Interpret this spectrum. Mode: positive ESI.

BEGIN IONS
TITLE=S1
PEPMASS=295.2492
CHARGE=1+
70.0657 3
72.0815 33 C4H10N+
84.0815 7 C5H10N+
86.0971 26 C5H12N+
97.0766 3
100.0761 17 C5H10NO+
111.0559 2
111.0922 9 C6H11N2+
112.0759 2
112.1122 2
114.0916 13 C6H12NO+
157.0604 4
171.1490 8 C9H19N2O+
182.1657 2
196.1814 10 C11H22N3+ loss of C5H9NO
209.1283 3
210.1309 4
210.1603 22 C11H20N3O+ loss of C5H11N
224.1759 100 C12H22N3O+ loss of C4H9N
295.2493 85 C16H31N4O+ precursor
END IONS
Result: Ion formula probably C16H31N4O+. Retention time: 4.1 min.

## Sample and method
Species: Caenorhabditis elegans
Instrument: Q Exactive HF
Study design: Comparative metabolomics of C. elegans mutants lacking lysosome-related organelles (glo-1) or carboxylesterases (cest genes) against wild type, to find which modular ascarosides and glucosides depend on them. Worm body (endo) and spent medium (exo) extracts were analysed.
Material: spent medium (exo-metabolome)
Method: MS2 acquisition: top5
Genotype: glo-1 null mutant
Data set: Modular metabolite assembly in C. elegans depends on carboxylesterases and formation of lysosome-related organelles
